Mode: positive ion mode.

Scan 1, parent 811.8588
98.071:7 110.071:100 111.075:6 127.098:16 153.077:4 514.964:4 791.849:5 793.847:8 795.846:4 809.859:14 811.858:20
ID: Small ions: 127.098 C5H11N4+, 110.071 C5H8N3+, 98.071 C4H8N3+. Often a marker: 110.071 (histidine immonium); isomers are possible. Elutes at 448 s.

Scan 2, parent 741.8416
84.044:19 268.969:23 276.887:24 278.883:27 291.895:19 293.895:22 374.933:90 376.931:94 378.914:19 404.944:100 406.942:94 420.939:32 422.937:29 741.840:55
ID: Small ions: 84.044 C4H6NO+. Often a marker: 84.044 (glutamate or glutamine fragment); isomers are possible. Elutes at 455 s.

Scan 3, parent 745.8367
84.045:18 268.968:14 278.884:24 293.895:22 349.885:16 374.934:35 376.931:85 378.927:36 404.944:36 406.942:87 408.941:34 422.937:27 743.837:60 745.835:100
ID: Small ions: 84.045 C4H6NO+. Often a marker: 84.045 (glutamate or glutamine fragment); isomers are possible. Elutes at 453 s.

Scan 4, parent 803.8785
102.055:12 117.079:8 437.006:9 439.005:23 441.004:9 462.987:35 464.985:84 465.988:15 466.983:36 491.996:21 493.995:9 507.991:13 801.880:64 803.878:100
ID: Small ions: 102.055 C4H8NO2+. Elutes at 417 s.

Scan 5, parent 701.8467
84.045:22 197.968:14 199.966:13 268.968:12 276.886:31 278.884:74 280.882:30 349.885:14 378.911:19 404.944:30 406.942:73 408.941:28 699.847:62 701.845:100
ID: Small ions: 84.045 C4H6NO+. Often a marker: 84.045 (glutamate or glutamine fragment); isomers are possible. Elutes at 461 s.

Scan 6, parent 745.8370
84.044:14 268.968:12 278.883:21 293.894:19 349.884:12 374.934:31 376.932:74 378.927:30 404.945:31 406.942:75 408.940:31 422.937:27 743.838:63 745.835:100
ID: Small ions: 84.044 C4H6NO+. Often a marker: 84.044 (glutamate or glutamine fragment); isomers are possible. Elutes at 454 s.

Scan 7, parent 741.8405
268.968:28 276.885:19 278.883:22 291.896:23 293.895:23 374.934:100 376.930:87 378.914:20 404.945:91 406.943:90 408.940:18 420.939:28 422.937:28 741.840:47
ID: Not annotated. Elutes at 456 s.

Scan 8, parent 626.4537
98.097:1[C6H12N+] 110.071:2[C5H8N3+] 222.186:1 279.244:1 284.200:1[C19H26NO+] 294.879:1 590.432:2[C37H56N3O3+] 591.434:1 608.442:17[C37H58N3O4+] 609.445:6 610.446:1 626.453:100[precursor]
ID: C37H60N3O5+; most likely C37H59N3O5 as [M+H]+. No structure assigned. Elutes at 453 s.
Chance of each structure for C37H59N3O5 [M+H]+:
- CCCCCC1C=CC(CCCCCC(C(=O)O)C(O)CCC2(O)CC(CC3=CCNC(N)=C3)CC2CC2=NC=CC2)C(O)C1 (in silico), p=14%
- CCCCCC1C=CC(CCCCCC(C(=O)O)C(O)C2C=CC3C(Cc4ccnc(N)c4)C(CNCC)CC3(O)C2)C(O)C1, p=3%
- something else, p=83%

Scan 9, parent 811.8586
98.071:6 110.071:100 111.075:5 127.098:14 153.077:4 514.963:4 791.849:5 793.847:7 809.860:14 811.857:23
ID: Small ions: 127.098 C5H11N4+, 110.071 C5H8N3+, 98.071 C4H8N3+. Often a marker: 110.071 (histidine immonium); isomers are possible. Elutes at 446 s.

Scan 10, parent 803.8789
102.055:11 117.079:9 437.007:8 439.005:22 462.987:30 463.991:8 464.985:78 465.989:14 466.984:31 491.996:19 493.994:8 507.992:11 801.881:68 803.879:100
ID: No annotation. Elutes at 419 s.

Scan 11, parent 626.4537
98.096:1[C6H12N+] 110.072:2[C5H8N3+] 222.186:1 279.242:1[C17H31N2O+] 284.200:1[C19H26NO+] 590.432:2[C37H56N3O3+] 608.442:15[C37H58N3O4+] 609.446:6 610.446:1 626.452:100[precursor]
ID: C37H60N3O5+; most likely C37H59N3O5 as [M+H]+. No structure assigned. Elutes at 456 s.
Chance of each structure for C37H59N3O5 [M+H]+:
- CCCCCC1C=CC(CCCCCC(C(=O)O)C(O)CCC2(O)CC(CC3=CCNC(N)=C3)CC2CC2=NC=CC2)C(O)C1 (in silico), p=14%
- CCCCCC1C=CC(CCCCCC(C(=O)O)C(O)C2C=CC3C(Cc4ccnc(N)c4)C(CNCC)CC3(O)C2)C(O)C1, p=3%
- something else, p=83%

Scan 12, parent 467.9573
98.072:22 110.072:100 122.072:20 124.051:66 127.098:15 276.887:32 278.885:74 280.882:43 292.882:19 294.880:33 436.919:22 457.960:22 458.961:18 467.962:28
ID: Reads as inorganic or metal-containing ion. Elutes at 419 s.

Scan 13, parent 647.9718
86.097:38[C5H12N+] 198.975:23[C8H8BrO+] 200.973:12 270.049:5[C12H17BrNO+] 348.967:6 350.965:8 379.001:58[C13H21Br2N2O+] 380.005:7 380.999:72 382.003:8 382.997:9 404.981:9[C14H19Br2N2O2+] 406.979:12 647.969:100[precursor]
ID: Tentative composition C23H29Br3N3O4+. Class: Phenol ethers. Elutes at 439 s.

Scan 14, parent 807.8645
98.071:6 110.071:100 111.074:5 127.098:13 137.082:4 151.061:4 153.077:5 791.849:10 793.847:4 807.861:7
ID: Small ions: 127.098 C5H11N4+, 110.071 C5H8N3+, 98.071 C4H8N3+. Often a marker: 110.071 (histidine immonium); isomers are possible. Elutes at 448 s.

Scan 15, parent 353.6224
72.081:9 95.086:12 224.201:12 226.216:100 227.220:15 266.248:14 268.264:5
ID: Small ions: 95.086 C7H11+, 72.081 C4H10N+. Elutes at 423 s.

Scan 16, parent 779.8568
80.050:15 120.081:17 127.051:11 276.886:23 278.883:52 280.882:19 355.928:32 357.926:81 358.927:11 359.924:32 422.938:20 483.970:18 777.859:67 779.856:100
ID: Small ions: 120.081 C8H10N+, 80.050 C5H6N+. Often a marker: 120.081 (phenylalanine immonium); isomers are possible. Elutes at 436 s.

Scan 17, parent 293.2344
110.072:100[C5H8N3+] 111.074:4 293.234:65[precursor]
ID: C16H29N4O+; most likely C16H28N4O as [M+H]+. No structure assigned. Elutes at 424 s.

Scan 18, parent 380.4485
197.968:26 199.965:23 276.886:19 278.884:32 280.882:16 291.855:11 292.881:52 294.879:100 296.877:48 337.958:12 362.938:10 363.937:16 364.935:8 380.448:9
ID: No annotation. Elutes at 425 s.

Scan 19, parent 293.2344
98.071:7[C4H8N3+] 110.072:100[C5H8N3+] 127.098:5[C5H11N4+] 293.234:80[precursor]
ID: C16H29N4O+; most likely C16H28N4O as [M+H]+. No structure assigned. Elutes at 416 s.

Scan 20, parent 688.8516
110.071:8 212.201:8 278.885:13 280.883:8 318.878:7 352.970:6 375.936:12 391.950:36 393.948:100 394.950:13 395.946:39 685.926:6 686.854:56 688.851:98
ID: Reads as inorganic or metal-containing ion. Elutes at 418 s.

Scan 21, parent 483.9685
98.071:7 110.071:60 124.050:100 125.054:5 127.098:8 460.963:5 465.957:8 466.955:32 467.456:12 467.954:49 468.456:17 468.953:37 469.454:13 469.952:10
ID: Small ions: 127.098 C5H11N4+, 124.050 C5H6N3O+, 110.071 C5H8N3+, 98.071 C4H8N3+. Often a marker: 110.071 (histidine immonium); isomers are possible. Elutes at 422 s.

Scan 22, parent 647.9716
86.097:34[C5H12N+] 198.975:23[C8H8BrO+] 200.973:11 270.049:5[C12H17BrNO+] 348.967:6 350.965:8 379.001:58[C13H21Br2N2O+] 380.004:8 380.999:72 382.002:8 382.997:9[C12H21Br2N2O2+] 404.980:9[C14H19Br2N2O2+] 406.978:13 647.969:100[precursor]
ID: Tentative composition C23H29Br3N3O4+. Class: Phenol ethers. Elutes at 431 s.

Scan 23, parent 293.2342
110.072:100[C5H8N3+] 111.075:6 293.234:66[precursor]
ID: C16H29N4O+; most likely C16H28N4O as [M+H]+. No structure assigned. Elutes at 427 s.

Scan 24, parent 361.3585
72.081:14[C4H10N+] 81.070:8[C6H9+] 84.081:5[C5H10N+] 93.070:7[C7H9+] 95.085:7[C7H11+] 107.086:6[C8H11+] 109.102:7[C8H13+] 121.102:3[C9H13+] 123.117:5[C9H15+] 135.117:5[C10H15+] 149.133:6[C11H17+] 157.170:3[C9H21N2+] 290.282:3 361.358:100[precursor]
ID: C24H45N2+; most likely C24H44N2 as [M+H]+. No structure assigned. Elutes at 441 s.

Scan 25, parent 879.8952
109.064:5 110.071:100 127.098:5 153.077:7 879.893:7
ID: Small ions: 153.077 C6H9N4O+, 110.071 C5H8N3+. Often a marker: 110.071 (histidine immonium); isomers are possible. Elutes at 448 s.

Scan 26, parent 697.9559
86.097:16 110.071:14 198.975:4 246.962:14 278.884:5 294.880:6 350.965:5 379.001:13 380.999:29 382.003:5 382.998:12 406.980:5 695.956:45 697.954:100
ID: Small ions: 110.071 C5H8N3+, 86.097 C5H12N+. Often a marker: 110.071 (histidine immonium), 86.097 (leucine or isoleucine immonium); isomers are possible. Elutes at 446 s.

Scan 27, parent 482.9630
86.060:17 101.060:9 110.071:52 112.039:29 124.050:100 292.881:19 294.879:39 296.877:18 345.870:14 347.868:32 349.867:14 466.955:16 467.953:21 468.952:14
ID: Small ions: 124.050 C5H6N3O+, 112.039 C5H6NO2+, 110.071 C5H8N3+, 101.060 C5H9O2+, 86.060 C4H8NO+. Often a marker: 110.071 (histidine immonium); isomers are possible. Elutes at 431 s.

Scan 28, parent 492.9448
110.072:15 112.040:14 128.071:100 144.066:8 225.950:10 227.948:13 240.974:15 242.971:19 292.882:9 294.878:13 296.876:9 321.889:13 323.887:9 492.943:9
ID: Small ions: 128.071 C6H10NO2+, 112.040 C5H6NO2+. Elutes at 433 s.

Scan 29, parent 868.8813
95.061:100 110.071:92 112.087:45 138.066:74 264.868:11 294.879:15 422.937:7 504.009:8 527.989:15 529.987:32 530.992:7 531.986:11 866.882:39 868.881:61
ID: Small ions: 95.061 C5H7N2+. Elutes at 445 s.

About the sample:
Organism or sample type: Iotrochota (sponge)
Material: frozen sponge tissue
Extract: dichloromethane-methanol (1:1)
Setting: Solomon Islands
Method: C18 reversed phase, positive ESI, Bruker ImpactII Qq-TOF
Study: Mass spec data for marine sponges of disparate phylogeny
